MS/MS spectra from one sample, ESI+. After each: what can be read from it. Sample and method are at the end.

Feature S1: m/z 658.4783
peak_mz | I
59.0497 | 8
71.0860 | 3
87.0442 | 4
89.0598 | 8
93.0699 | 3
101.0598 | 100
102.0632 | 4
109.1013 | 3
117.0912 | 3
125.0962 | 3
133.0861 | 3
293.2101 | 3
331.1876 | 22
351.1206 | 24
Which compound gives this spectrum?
Candidate ion formulas, none certain: C38H64N3O6+ (96% of fragment height). Fragments with one fitting formula: 101.0598 C5H9O2+, 89.0598 C4H9O2+, 59.0497 C3H7O+. tR 4.0 min.

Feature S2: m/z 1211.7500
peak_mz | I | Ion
69.0339 | 9 | C4H5O+
79.0545 | 7 | C6H7+
89.0599 | 10 | C4H9O2+
91.0545 | 7 | C7H7+
93.0697 | 7 | C7H9+
111.0419 | 9 | C4H8NaO2+
142.9388 | 26 | 
199.0950 | 12 | C8H16NaO4+
243.1207 | 10 | C10H20NaO5+
287.1453 | 7 | C12H24NaO6+
315.1798 | 8 | C16H27O6+
350.3835 | 6 | 
365.1364 | 100 | 
366.1397 | 12 | 
What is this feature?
[M+Na]+ of C59H112O23; best candidate, uncertain: CCCCCCCCCc1ccc(OCCOCCOCCOCCOCCOCCOCCOCCOCCOCCOCCOCCOCCOCCOCCOCCOCCOCCOCCOCCOCCOCCO)cc1. This ion alone may not settle the call. (p = 0.65). tR 4.3 min.

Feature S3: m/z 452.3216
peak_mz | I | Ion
57.0704 | 15 | C4H9+ (*CCCC)
89.0598 | 100 | C4H9O2+
101.0962 | 15 | C6H13O+ (*CCOCCCC)
107.0703 | 20 | C4H11O3+
111.0441 | 15 | C6H7O2+
145.1224 | 75 | C8H17O2+ (*CCOCCOCCCC)
155.0704 | 92 | C8H11O3+
157.0861 | 17 | C8H13O3+
163.1330 | 95 | C8H19O3+ (*OCCOCCOCCCC)
173.0809 | 14 | C8H13O4+
217.1073 | 33 | C10H17O5+
255.1590 | 22 | 
273.1695 | 10 | 
317.1957 | 43 | 
Best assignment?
Likely Bis[2-(2-butoxyethoxy)ethyl] hexandioate, CCCCOCCOCCOC(=O)CCCCC(=O)OCCOCCOCCCC (C22H42O8, [M+NH4]+). (p = 0.71). tR 4.2 min.
Possible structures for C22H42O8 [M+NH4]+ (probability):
  Bis[2-(2-butoxyethoxy)ethyl] hexandioate, CCCCOCCOCCOC(=O)CCCCC(=O)OCCOCCOCCCC: 0.71
  bis[2-(2-butoxyethoxy)ethyl] 2-propylpropanedioate, CCCCOCCOCCOC(=O)C(CCC)C(=O)OCCOCCOCCCC: 0.03
  not listed: 0.26

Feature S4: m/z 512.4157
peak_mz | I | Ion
57.0704 | 43 | C4H9+
69.0703 | 5 | C5H9+
71.0859 | 38 | C5H11+
73.0651 | 5 | C4H9O+
85.1014 | 30 | C6H13+
89.0599 | 100 | C4H9O2+
97.1013 | 6 | C7H13+
99.1169 | 6 | C7H15+
111.1170 | 6 | C8H15+
117.0911 | 5 | C6H13O2+
133.0860 | 63 | C6H13O3+
177.1123 | 18 | C8H17O4+
327.2013 | 10 | C14H31O8+
495.3898 | 10 | C26H55O8+
What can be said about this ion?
[M+NH4]+ of C26H54O8; a weak lead is Dodecylheptaglycol, CCCCCCCCCCCCOCCOCCOCCOCCOCCOCCOCCO or something close to it. Likely class: Organooxygen compounds. (p = 0.54). tR 4.4 min.
Possible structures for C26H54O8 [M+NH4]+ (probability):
  Dodecylheptaglycol, CCCCCCCCCCCCOCCOCCOCCOCCOCCOCCOCCO: 0.54
  not listed: 0.46

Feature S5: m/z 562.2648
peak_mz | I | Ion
57.0705 | 6 | C4H9+
71.0858 | 4 | 
87.0442 | 4 | 
89.0599 | 16 | C4H9O2+
105.0335 | 8 | C7H5O+
125.0961 | 4 | C8H13O+
133.0860 | 6 | C6H13O3+
149.0599 | 100 | C9H9O2+
150.0633 | 10 | 
193.0859 | 22 | C11H13O3+
227.1283 | 9 | C12H19O4+
307.1169 | 6 | C16H19O6+
492.4060 | 12 | 
493.4080 | 4 | 
Annotation?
Tentative composition C29H40NO10+. (p = 0.57). tR 4.1 min.

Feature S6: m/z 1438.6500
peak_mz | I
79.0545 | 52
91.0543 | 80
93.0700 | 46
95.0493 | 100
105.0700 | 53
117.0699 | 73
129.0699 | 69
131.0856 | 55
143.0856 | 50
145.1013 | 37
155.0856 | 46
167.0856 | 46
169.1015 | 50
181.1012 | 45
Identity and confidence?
Fragments with one fitting formula: 169.1015 C13H13+, 155.0856 C12H11+, 145.1013 C11H13+, 143.0856 C11H11+, 131.0856 C10H11+, 129.0699 C10H9+, 117.0699 C9H9+, 105.0700 C8H9+, 95.0493 C6H7O+, 93.0700 C7H9+, 91.0543 C7H7+, 79.0545 C6H7+. tR 4.1 min.

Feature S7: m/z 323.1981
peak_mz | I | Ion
109.0050 | 3 | 
136.9999 | 100 | C3H6O4P+
138.0032 | 3 | 
155.0105 | 14 | C3H8O5P+
193.0625 | 5 | C7H14O4P+
211.0731 | 23 | C7H16O5P+
267.1354 | 8 | C11H24O5P+
323.1976 | 3 | C15H32O5P+ precursor
What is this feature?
Likely butyl 3-dibutoxyphosphorylpropanoate, CCCCOC(=O)CCP(=O)(OCCCC)OCCCC (C15H31O5P, [M+H]+). Likely class: Organic phosphonic acids and derivatives. (p = 0.73). tR 4.1 min.
Possible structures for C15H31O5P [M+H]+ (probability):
  butyl 3-dibutoxyphosphorylpropanoate, CCCCOC(=O)CCP(=O)(OCCCC)OCCCC: 0.73
  not listed: 0.27

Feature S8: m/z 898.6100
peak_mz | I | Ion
57.0704 | 15 | C4H9+
71.0859 | 30 | C5H11+
85.1013 | 18 | C6H13+
87.0442 | 34 | C4H7O2+
89.0598 | 100 | C4H9O2+
121.0648 | 10 | C8H9O+
131.0703 | 10 | C6H11O3+
133.0860 | 58 | C6H13O3+
147.0805 | 8 | C10H11O+
149.0963 | 5 | C10H13O+
175.0969 | 6 | C8H15O4+
177.1123 | 13 | C8H17O4+
247.2057 | 16 | C17H27O+
291.2313 | 17 | C19H31O2+
Identity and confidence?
[M+NH4]+ of C45H84O16; a weak lead is CCCCCCCCCc1ccc(OCCOCCOCCOCCOCCOCCOCCOCCOCCOCCOCCOCCOCCOCCOCCO)cc1 or something close to it. (p = 0.52). tR 4.4 min.
Possible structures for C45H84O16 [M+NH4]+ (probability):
  CCCCCCCCCc1ccc(OCCOCCOCCOCCOCCOCCOCCOCCOCCOCCOCCOCCOCCOCCOCCO)cc1: 0.39
  CCC(C)CCC(CC)c1ccc(OCCOCCOCCOCCOCCOCCOCCOCCOCCOCCOCCOCCOCCOCCOCCO)cc1: 0.04
  not listed: 0.57

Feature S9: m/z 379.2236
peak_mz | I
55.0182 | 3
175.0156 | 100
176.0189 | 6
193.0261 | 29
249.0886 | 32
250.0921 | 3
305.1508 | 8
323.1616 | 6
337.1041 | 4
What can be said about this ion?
Candidate ion formulas, none certain: C18H36O6P+ (77% of fragment height). tR 4.0 min.

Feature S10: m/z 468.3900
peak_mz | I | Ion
57.0704 | 46 | C4H9+
69.0702 | 7 | C5H9+
71.0859 | 38 | C5H11+
83.0857 | 6 | C6H11+
85.1013 | 33 | C6H13+
89.0598 | 100 | 
97.1013 | 9 | C7H13+
99.1169 | 6 | C7H15+
111.1169 | 7 | C8H15+
133.0860 | 59 | 
177.1122 | 18 | 
283.1748 | 18 | C12H27O7+
451.3631 | 19 | C24H51O7+
452.3664 | 6 | 
Identity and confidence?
[M+NH4]+ of C24H50O7; a weak lead is Hexaethylene glycol monododecyl ether, CCCCCCCCCCCCOCCOCCOCCOCCOCCOCCO or something close to it. Likely class: Organooxygen compounds. (p = 0.57). tR 4.4 min.
Possible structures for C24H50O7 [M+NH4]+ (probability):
  Hexaethylene glycol monododecyl ether, CCCCCCCCCCCCOCCOCCOCCOCCOCCOCCO: 0.57
  not listed: 0.43

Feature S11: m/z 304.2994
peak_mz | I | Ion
58.0657 | 19 | C3H8N+
91.0543 | 54 | C7H7+
92.0576 | 5 | 
95.0856 | 1 | 
212.2374 | 28 | C14H30N+
213.2406 | 4 | 
304.2993 | 100 | C21H38N+ precursor
What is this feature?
[M]+ of C21H38N; a weak lead is Benzododecinium, CCCCCCCCCCCC[N+](C)(C)Cc1ccccc1 or something close to it. Likely class: Benzene and substituted derivatives. (p = 0.54). tR 4.1 min.
Possible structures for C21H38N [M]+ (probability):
  Benzododecinium, CCCCCCCCCCCC[N+](C)(C)Cc1ccccc1: 0.54
  not listed: 0.46

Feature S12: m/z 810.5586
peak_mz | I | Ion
57.0704 | 14 | C4H9+
71.0859 | 30 | C5H11+
85.1013 | 17 | C6H13+
87.0442 | 29 | C4H7O2+
89.0598 | 100 | C4H9O2+
121.0648 | 10 | C8H9O+
131.0703 | 9 | C6H11O3+
133.0860 | 56 | C6H13O3+
147.0806 | 9 | C10H11O+
165.0911 | 5 | C10H13O2+
175.0967 | 6 | C8H15O4+
177.1124 | 14 | C8H17O4+
247.2057 | 15 | C17H27O+
291.2315 | 17 | C19H31O2+
Annotation?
[M+NH4]+ of C41H76O14; a weak lead is CCCCCCCCCc1ccc(OCCOCCOCCOCCOCCOCCOCCOCCOCCOCCOCCOCCOCCO)cc1 or something close to it. (p = 0.52). tR 4.4 min.
Possible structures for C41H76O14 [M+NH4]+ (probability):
  CCCCCCCCCc1ccc(OCCOCCOCCOCCOCCOCCOCCOCCOCCOCCOCCOCCOCCO)cc1: 0.23
  CCCCCCC(C)(C)c1ccc(OCCOCCOCCOCCOCCOCCOCCOCCOCCOCCOCCOCCOCCO)cc1: 0.05
  CCC(C)CCC(CC)c1ccc(OCCOCCOCCOCCOCCOCCOCCOCCOCCOCCOCCOCCOCCO)cc1: 0.05
  CCCCCC(C)(CC)c1ccc(OCCOCCOCCOCCOCCOCCOCCOCCOCCOCCOCCOCCOCCO)cc1: 0.03
  not listed: 0.64

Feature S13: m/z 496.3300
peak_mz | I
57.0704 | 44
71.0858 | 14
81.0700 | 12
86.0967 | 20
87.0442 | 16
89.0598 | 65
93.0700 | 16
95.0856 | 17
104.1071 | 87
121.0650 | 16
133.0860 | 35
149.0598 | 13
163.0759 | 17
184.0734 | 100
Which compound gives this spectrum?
Candidate ion formulas, none certain: C24H50NO7S+ (100% of fragment height). Fragments with one fitting formula: 133.0860 C6H13O3+, 121.0650 C8H9O+, 104.1071 C5H14NO+, 95.0856 C7H11+, 93.0700 C7H9+, 89.0598 C4H9O2+, 87.0442 C4H7O2+, 86.0967 C5H12N+, 81.0700 C6H9+, 71.0858 C5H11+, 57.0704 C4H9+. tR 4.1 min.

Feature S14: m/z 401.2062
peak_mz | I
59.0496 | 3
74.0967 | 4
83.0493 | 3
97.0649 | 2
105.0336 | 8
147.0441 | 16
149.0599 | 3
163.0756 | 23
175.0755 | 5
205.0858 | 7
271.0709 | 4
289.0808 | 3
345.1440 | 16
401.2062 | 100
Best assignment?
Candidate ion formulas, none certain: C22H29N2O5+ (97% of fragment height). Neutral losses: C4H8 to 345.1440. Fragments with one fitting formula: 97.0649 C6H9O+, 83.0493 C5H7O+, 74.0967 C4H12N+, 59.0496 C3H7O+. tR 4.0 min.

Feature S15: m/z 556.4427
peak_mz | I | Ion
57.0704 | 46 | C4H9+
71.0859 | 39 | C5H11+
73.0651 | 5 | C4H9O+
85.1014 | 32 | C6H13+
87.0442 | 7 | C4H7O2+
89.0599 | 100 | C4H9O2+
97.1013 | 6 | C7H13+
99.1169 | 7 | C7H15+
111.1169 | 5 | C8H15+
117.0911 | 6 | C6H13O2+
133.0860 | 61 | C6H13O3+
177.1123 | 19 | C8H17O4+
371.2281 | 5 | C16H35O9+
539.4148 | 6 | C28H59O9+
Identity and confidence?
[M+NH4]+ of C28H58O9; probably Octaethylene glycol monododecyl ether, CCCCCCCCCCCCOCCOCCOCCOCCOCCOCCOCCOCCO or a near isomer. Likely class: Organooxygen compounds. (p = 0.74). tR 4.4 min.
Possible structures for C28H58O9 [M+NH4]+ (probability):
  Octaethylene glycol monododecyl ether, CCCCCCCCCCCCOCCOCCOCCOCCOCCOCCOCCOCCO: 0.74
  not listed: 0.26

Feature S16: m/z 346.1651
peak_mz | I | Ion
105.0336 | 6 | C7H5O+
119.0492 | 26 | C8H7O+
120.0525 | 2 | 
149.0598 | 74 | C9H9O2+
150.0632 | 7 | 
163.0754 | 100 | C10H11O2+
164.0788 | 12 | 
What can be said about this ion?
[M+NH4]+ of C19H20O5; a weak lead is 2-(2-benzoyloxyethoxy)ethyl 4-methylbenzoate, Cc1ccc(C(=O)OCCOCCOC(=O)c2ccccc2)cc1 or something close to it. Likely class: Benzene and substituted derivatives. (p = 0.51). tR 4.1 min.
Possible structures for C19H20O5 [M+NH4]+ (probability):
  2-(2-benzoyloxyethoxy)ethyl 4-methylbenzoate, Cc1ccc(C(=O)OCCOCCOC(=O)c2ccccc2)cc1: 0.39
  Cc1cccc(C(=O)OCCOCCOC(=O)c2ccccc2)c1 (in silico): 0.04
  not listed: 0.57

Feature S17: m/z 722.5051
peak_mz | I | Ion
57.0704 | 14 | C4H9+
71.0859 | 32 | C5H11+
85.1013 | 19 | C6H13+
87.0442 | 24 | C4H7O2+
89.0598 | 100 | C4H9O2+
121.0648 | 13 | C8H9O+
131.0703 | 8 | C6H11O3+
133.0859 | 60 | C6H13O3+
147.0805 | 9 | C10H11O+
165.0911 | 8 | C10H13O2+
175.0970 | 5 | C8H15O4+
177.1124 | 14 | C8H17O4+
247.2056 | 18 | C17H27O+
291.2314 | 20 | C19H31O2+
What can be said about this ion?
[M+NH4]+ of C37H68O12; a weak lead is CCCCCCCCCc1ccc(OCCOCCOCCOCCOCCOCCOCCOCCOCCOCCOCCO)cc1 or something close to it. Likely class: Phenol ethers. (p = 0.53). tR 4.4 min.
Possible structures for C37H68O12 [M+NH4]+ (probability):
  CCCCCCCCCc1ccc(OCCOCCOCCOCCOCCOCCOCCOCCOCCOCCOCCO)cc1: 0.37
  CCCCCCC(C)(C)c1ccc(OCCOCCOCCOCCOCCOCCOCCOCCOCCOCCOCCO)cc1: 0.11
  CCC(C)CCC(CC)c1ccc(OCCOCCOCCOCCOCCOCCOCCOCCOCCOCCOCCO)cc1: 0.06
  not listed: 0.46

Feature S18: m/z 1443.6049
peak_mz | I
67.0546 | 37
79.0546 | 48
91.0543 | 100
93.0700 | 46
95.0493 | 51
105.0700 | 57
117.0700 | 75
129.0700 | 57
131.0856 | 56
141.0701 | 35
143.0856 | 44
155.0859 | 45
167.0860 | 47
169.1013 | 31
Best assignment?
Fragments with one fitting formula: 169.1013 C13H13+, 155.0859 C12H11+, 143.0856 C11H11+, 141.0701 C11H9+, 131.0856 C10H11+, 129.0700 C10H9+, 117.0700 C9H9+, 105.0700 C8H9+, 95.0493 C6H7O+, 93.0700 C7H9+, 91.0543 C7H7+, 79.0546 C6H7+, 67.0546 C5H7+. tR 4.1 min.

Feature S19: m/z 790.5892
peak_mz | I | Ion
57.0340 | 9 | C3H5O+
59.0497 | 100 | C3H7O+
60.0529 | 3 | 
115.0754 | 6 | C6H11O2+
117.0911 | 36 | C6H13O2+
175.1330 | 12 | C9H19O3+
233.1750 | 4 | C12H25O4+
447.3481 | 2 | 
What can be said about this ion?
Likely CC(O)COC(C)COC(C)COC(C)COC(C)COC(C)COC(C)COC(C)COC(C)COC(C)COC(C)COC(C)COC(C)CO (C39H80O14, [M+NH4]+). Likely class: Organooxygen compounds. (p = 0.77). tR 4.1 min.
Possible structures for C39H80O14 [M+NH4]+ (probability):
  CC(O)COC(C)COC(C)COC(C)COC(C)COC(C)COC(C)COC(C)COC(C)COC(C)COC(C)COC(C)COC(C)CO: 0.77
  not listed: 0.23

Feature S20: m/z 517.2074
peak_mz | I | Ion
105.0336 | 16 | C7H5O+
113.0598 | 4 | C6H9O2+
149.0599 | 100 | C9H9O2+
150.0632 | 8 | 
193.0860 | 12 | C11H13O3+
Identity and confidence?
Tentative composition C27H33O10+. Likely class: Benzene and substituted derivatives. (p = 0.90). tR 4.1 min.

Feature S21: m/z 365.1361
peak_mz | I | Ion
57.0704 | 3 | C4H9+
71.0859 | 4 | C5H11+
81.0701 | 3 | C6H9+
89.0598 | 8 | 
99.0805 | 3 | C6H11O+
105.0336 | 17 | C7H5O+
109.1011 | 3 | C8H13+
133.0861 | 5 | 
138.0549 | 3 | 
149.0602 | 3 | C9H9O2+
151.0964 | 5 | C6H15O4+
163.0755 | 52 | C10H11O2+
164.0789 | 5 | 
365.1367 | 100 | C20H22NaO5+ precursor
Identity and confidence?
[M+Na]+ of C20H22O5; a weak lead is Di(propylene glycol) dibenzoate, CC(COCC(C)OC(=O)c1ccccc1)OC(=O)c1ccccc1 or something close to it. This ion alone may not settle the call. (p = 0.67). tR 4.0 min.

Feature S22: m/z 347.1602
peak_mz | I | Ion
81.0702 | 10 | C6H9+
84.0446 | 39 | 
95.0856 | 24 | C7H11+
105.0336 | 70 | C7H5O+
112.1122 | 12 | 
140.1435 | 27 | 
149.0598 | 14 | C9H9O2+
155.0681 | 14 | C6H12NaO3+
163.0756 | 69 | C10H11O2+
168.1385 | 60 | 
226.1803 | 27 | 
235.0345 | 28 | C6H13NaO6P+
291.0966 | 54 | C10H21NaO6P+
347.1597 | 100 | C14H29NaO6P+ precursor
What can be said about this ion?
Ion C14H29NaO6P+, likely [M+Na]+ of C14H29O6P; structure open. A better scan would help confirm this. (p = 0.80). tR 4.1 min.
Possible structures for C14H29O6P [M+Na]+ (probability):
  CCCCOC(=O)COP(=O)(OCCCC)OCCCC (in silico): 0.13
  not listed: 0.87

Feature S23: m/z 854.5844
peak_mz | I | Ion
57.0704 | 15 | C4H9+
71.0859 | 31 | C5H11+
85.1014 | 18 | C6H13+
87.0442 | 31 | C4H7O2+
89.0598 | 100 | C4H9O2+
121.0648 | 11 | C8H9O+
131.0703 | 10 | C6H11O3+
133.0860 | 59 | C6H13O3+
147.0805 | 10 | C10H11O+
165.0912 | 6 | C10H13O2+
175.0969 | 5 | C8H15O4+
177.1123 | 14 | C8H17O4+
247.2058 | 16 | C17H27O+
291.2314 | 17 | C19H31O2+
What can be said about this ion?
[M+NH4]+ of C43H80O15; a weak lead is CCCCCCCCCc1ccc(OCCOCCOCCOCCOCCOCCOCCOCCOCCOCCOCCOCCOCCOCCO)cc1 or something close to it. Likely class: Phenol ethers. (p = 0.52). tR 4.4 min.
Possible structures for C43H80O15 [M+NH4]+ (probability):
  CCCCCCCCCc1ccc(OCCOCCOCCOCCOCCOCCOCCOCCOCCOCCOCCOCCOCCOCCO)cc1: 0.33
  CCC(C)CCC(CC)c1ccc(OCCOCCOCCOCCOCCOCCOCCOCCOCCOCCOCCOCCOCCOCCO)cc1: 0.06
  CCCCCCC(C)(C)c1ccc(OCCOCCOCCOCCOCCOCCOCCOCCOCCOCCOCCOCCOCCOCCO)cc1: 0.04
  not listed: 0.57

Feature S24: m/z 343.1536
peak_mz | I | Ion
105.0335 | 80 | C7H5O+
106.0368 | 6 | 
163.0754 | 100 | C10H11O2+
164.0788 | 11 | 
Identity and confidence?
[M+H]+ of C20H22O5; best candidate, uncertain: Di(propylene glycol) dibenzoate, CC(COCC(C)OC(=O)c1ccccc1)OC(=O)c1ccccc1. Likely class: Benzene and substituted derivatives. (p = 0.61). tR 4.2 min.
Possible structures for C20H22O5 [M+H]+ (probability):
  Di(propylene glycol) dibenzoate, CC(COCC(C)OC(=O)c1ccccc1)OC(=O)c1ccccc1: 0.61
  2-(2-benzoyloxypropoxy)propyl benzoate, CC(COC(=O)c1ccccc1)OCC(C)OC(=O)c1ccccc1: 0.11
  3-(3-benzoyloxypropoxy)propyl benzoate, O=C(OCCCOCCCOC(=O)c1ccccc1)c1ccccc1: 0.10
  2-(1-benzoyloxypropan-2-yloxy)propyl benzoate, CC(COC(=O)c1ccccc1)OC(C)COC(=O)c1ccccc1: 0.09
  not listed: 0.09

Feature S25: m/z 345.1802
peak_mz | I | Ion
81.0701 | 1 | C6H9+
89.0597 | 1 | C4H9O2+
93.0702 | 1 | C7H9+
95.0858 | 1 | C7H11+
105.0335 | 2 | C7H5O+
109.1017 | 1 | C8H13+
119.0492 | 2 | C8H7O+
149.0599 | 9 | C9H9O2+
163.0755 | 12 | C10H11O2+
215.0446 | 5 | C7H13NaO4P+
233.0549 | 3 | C7H15NaO5P+
289.1170 | 16 | C11H23NaO5P+
290.1201 | 2 | 
345.1803 | 100 | C15H31NaO5P+ precursor
What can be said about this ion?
[M+Na]+ of C15H31O5P; best candidate, uncertain: butyl 3-dibutoxyphosphorylpropanoate, CCCCOC(=O)CCP(=O)(OCCCC)OCCCC. This ion alone may not settle the call. (p = 0.68). tR 4.1 min.

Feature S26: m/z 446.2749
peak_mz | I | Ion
57.0340 | 10 | C3H5O+
57.0704 | 9 | C4H9+
59.0496 | 100 | C3H7O+
69.0702 | 20 | C5H9+
71.0858 | 11 | C5H11+
83.0856 | 10 | C6H11+
87.0442 | 12 | C4H7O2+
89.0598 | 32 | C4H9O2+
97.1014 | 10 | C7H13+
111.1168 | 12 | C8H15+
117.0910 | 19 | C6H13O2+
133.0860 | 21 | C6H13O3+
177.1119 | 7 | C8H17O4+
187.0244 | 8 | C7H7O6+
Annotation?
Tentative composition C22H40NO8+. (p = 0.68). tR 4.4 min.

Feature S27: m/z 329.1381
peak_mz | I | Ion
105.0336 | 11 | C7H5O+
119.0492 | 38 | C8H7O+
120.0525 | 3 | 
128.1069 | 3 | 
149.0598 | 74 | C9H9O2+
150.0632 | 7 | 
156.1384 | 3 | 
163.0755 | 100 | C10H11O2+
164.0788 | 11 | 
Annotation?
[M+H]+ of C19H20O5; best candidate, uncertain: 2-(2-benzoyloxyethoxy)ethyl 4-methylbenzoate, Cc1ccc(C(=O)OCCOCCOC(=O)c2ccccc2)cc1. Likely class: Benzene and substituted derivatives. (p = 0.62). tR 4.1 min.
Possible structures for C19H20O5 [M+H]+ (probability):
  2-(2-benzoyloxyethoxy)ethyl 4-methylbenzoate, Cc1ccc(C(=O)OCCOCCOC(=O)c2ccccc2)cc1: 0.62
  not listed: 0.38

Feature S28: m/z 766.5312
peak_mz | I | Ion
57.0704 | 16 | C4H9+
71.0859 | 31 | C5H11+
85.1013 | 19 | C6H13+
87.0442 | 28 | C4H7O2+
89.0598 | 100 | C4H9O2+
121.0649 | 12 | C8H9O+
131.0703 | 8 | C6H11O3+
133.0860 | 57 | C6H13O3+
147.0805 | 10 | C10H11O+
149.0963 | 6 | C10H13O+
165.0913 | 6 | C10H13O2+
177.1124 | 15 | C8H17O4+
247.2057 | 17 | C17H27O+
291.2314 | 19 | C19H31O2+
Identity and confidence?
[M+NH4]+ of C39H72O13; a weak lead is CCCCCCCCCc1ccc(OCCOCCOCCOCCOCCOCCOCCOCCOCCOCCOCCOCCO)cc1 or something close to it. (p = 0.52). tR 4.4 min.
Possible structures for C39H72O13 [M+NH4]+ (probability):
  CCCCCCCCCc1ccc(OCCOCCOCCOCCOCCOCCOCCOCCOCCOCCOCCOCCO)cc1: 0.33
  CCCCCCC(C)(C)c1ccc(OCCOCCOCCOCCOCCOCCOCCOCCOCCOCCOCCOCCO)cc1: 0.04
  not listed: 0.63

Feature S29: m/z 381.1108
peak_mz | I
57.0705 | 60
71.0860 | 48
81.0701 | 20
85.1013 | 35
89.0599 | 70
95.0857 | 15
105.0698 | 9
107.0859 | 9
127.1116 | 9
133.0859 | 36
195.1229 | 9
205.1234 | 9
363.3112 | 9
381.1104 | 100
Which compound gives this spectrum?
Candidate ion formulas, none certain: C17H21N2O6S+ (96% of fragment height). Fragments with one fitting formula: 107.0859 C8H11+, 105.0698 C8H9+, 95.0857 C7H11+, 89.0599 C4H9O2+, 85.1013 C6H13+, 81.0701 C6H9+, 71.0860 C5H11+, 57.0705 C4H9+. tR 4.3 min.

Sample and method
Sample origin: Homo sapiens
Mass spectrometer: Q Exactive
Method: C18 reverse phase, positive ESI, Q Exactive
Material: feces
Extract: ethanol-water (9:1)
Time: day 1
